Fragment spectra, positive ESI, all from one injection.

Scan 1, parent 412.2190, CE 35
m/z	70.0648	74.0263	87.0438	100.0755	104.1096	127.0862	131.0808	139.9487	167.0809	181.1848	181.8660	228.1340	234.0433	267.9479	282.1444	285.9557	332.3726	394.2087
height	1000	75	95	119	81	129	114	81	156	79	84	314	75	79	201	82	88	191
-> Neutral losses: H2O to 394.2087. tR 6.9 min.

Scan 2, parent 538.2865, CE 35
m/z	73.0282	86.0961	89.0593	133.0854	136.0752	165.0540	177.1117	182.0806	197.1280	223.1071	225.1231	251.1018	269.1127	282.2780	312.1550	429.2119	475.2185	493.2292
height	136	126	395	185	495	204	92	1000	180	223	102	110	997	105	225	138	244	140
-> C25H40N5O8+; most likely C25H36N4O8 as [M+NH4]+. No structure assigned. Estimated probability 0.83. The spectrum may be mixed. tR 6.8 min.
Peaks:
73.0282: C3H5O2+
86.0961: C5H12N+
89.0593: C4H9O2+
133.0854: C6H13O3+
136.0752: C8H10NO+
165.0540: C9H9O3+
177.1117: C8H17O4+
182.0806: C9H12NO3+
197.1280: C10H17N2O2+
223.1071: C11H15N2O3+
225.1231: C11H17N2O3+
251.1018: C12H15N2O4+
269.1127: C12H17N2O5+
282.2780: C18H36NO+
312.1550: C14H22N3O5+
429.2119: C22H29N4O5+ (C3H11NO3 lost)

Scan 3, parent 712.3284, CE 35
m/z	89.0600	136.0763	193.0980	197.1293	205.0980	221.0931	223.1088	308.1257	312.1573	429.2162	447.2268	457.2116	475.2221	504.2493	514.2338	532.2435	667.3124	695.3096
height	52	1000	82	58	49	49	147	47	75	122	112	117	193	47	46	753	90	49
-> C34H46N7O10+; most likely C34H45N7O10 as [M+H]+. No structure assigned. Estimated probability 0.86. tR 6.8 min.
Peaks:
223.1088: C14H13N3+•
429.2162: C27H29N2O3+
447.2268: C27H31N2O4+
457.2116: C28H29N2O4+
475.2221: C28H31N2O5+
Chance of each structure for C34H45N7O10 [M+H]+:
CC(C)CC(NC(=O)C1CCC(=O)N1)C(=O)NC(CO)C(=O)NC(Cc1ccc(O)cc1)C(=O)NCC(=O)NC(Cc1ccc(O)cc1)C(N)=O (in silico) 11%
CCC(C)C(NC(=O)C1CCC(=O)N1)C(=O)NC(CO)C(=O)NC(Cc1ccc(O)cc1)C(=O)NCC(=O)NC(Cc1ccc(O)cc1)C(N)=O (in silico) 3%
not listed 86%

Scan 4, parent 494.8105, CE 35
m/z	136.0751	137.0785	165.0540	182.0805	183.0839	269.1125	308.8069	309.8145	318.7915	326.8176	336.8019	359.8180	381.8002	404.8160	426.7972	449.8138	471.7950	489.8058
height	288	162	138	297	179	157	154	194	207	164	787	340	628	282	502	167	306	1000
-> Likely inorganic or metal-containing ion. Estimated probability 0.80. The spectrum may be mixed. tR 6.8 min.

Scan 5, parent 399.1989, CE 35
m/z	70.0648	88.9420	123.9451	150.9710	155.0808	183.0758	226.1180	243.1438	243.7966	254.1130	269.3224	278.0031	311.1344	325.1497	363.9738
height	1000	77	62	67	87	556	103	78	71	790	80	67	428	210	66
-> Not annotated. tR 6.9 min.

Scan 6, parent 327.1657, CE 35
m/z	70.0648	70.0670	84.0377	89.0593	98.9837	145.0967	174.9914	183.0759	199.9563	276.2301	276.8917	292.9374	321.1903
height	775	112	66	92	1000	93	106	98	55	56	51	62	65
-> No annotation. The spectrum may be mixed. tR 7.0 min.

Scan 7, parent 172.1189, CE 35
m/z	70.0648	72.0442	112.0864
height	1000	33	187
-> C6H14N5O+; most likely C6H13N5O as [M+H]+. No structure assigned. Estimated probability 0.86. tR 6.8 min.
Peaks:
70.0648: C4H8N+ (C2H6N4O lost)
112.0864: C5H10N3+ (CH4N2O lost)

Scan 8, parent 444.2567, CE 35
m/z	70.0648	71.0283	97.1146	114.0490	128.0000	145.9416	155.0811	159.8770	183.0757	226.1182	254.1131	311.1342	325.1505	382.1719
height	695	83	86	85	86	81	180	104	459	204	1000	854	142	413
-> Not annotated. tR 6.9 min.

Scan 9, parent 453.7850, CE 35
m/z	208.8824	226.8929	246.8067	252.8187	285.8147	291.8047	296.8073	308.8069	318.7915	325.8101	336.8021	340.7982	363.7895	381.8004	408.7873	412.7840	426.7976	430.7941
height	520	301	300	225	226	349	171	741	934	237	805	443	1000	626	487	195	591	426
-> Likely inorganic or metal-containing ion. Estimated probability 0.80. tR 6.9 min.

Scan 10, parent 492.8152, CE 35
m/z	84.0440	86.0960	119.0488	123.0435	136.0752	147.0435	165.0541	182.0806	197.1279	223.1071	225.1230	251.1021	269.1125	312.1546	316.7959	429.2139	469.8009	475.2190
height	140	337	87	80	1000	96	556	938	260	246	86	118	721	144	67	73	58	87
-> Likely inorganic or metal-containing ion. This scan alone may not settle the call. Estimated probability 0.78. The spectrum may be mixed. tR 6.8 min.

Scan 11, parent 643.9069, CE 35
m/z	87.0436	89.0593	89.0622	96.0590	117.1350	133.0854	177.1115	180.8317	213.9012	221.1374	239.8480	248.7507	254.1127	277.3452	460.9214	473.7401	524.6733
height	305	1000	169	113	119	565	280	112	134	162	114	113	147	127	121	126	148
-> Unassigned. The spectrum may be mixed. tR 6.8 min.

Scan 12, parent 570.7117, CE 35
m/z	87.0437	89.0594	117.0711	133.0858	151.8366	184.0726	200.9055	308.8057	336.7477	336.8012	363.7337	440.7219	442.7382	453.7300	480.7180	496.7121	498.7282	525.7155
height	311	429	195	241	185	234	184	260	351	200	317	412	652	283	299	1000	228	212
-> Likely inorganic or metal-containing ion. Estimated probability 0.80. tR 6.9 min.

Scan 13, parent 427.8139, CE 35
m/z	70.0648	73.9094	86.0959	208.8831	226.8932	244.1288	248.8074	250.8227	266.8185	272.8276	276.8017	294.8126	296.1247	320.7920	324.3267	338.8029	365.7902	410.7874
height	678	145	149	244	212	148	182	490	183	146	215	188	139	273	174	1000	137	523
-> Likely inorganic or metal-containing ion. Estimated probability 0.80. The spectrum may be mixed. tR 6.8 min.

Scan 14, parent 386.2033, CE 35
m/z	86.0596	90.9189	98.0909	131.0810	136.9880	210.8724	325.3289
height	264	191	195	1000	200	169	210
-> Not annotated. tR 7.0 min.

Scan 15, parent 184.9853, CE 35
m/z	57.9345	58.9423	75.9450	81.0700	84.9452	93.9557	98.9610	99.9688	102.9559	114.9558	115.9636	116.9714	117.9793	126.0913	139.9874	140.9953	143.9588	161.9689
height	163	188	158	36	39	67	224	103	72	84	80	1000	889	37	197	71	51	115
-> Likely inorganic or metal-containing ion. Estimated probability 0.80. tR 6.8 min.

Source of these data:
Source: Homo sapiens
MS platform: Obitrap ID-X Tribrid
Decomposition stage: Skeletonised
Clinical group: deceased body donor
Time: 790 days post-mortem
Material: tibial bone
Method: HILIC, positive ESI, metabolomics
Data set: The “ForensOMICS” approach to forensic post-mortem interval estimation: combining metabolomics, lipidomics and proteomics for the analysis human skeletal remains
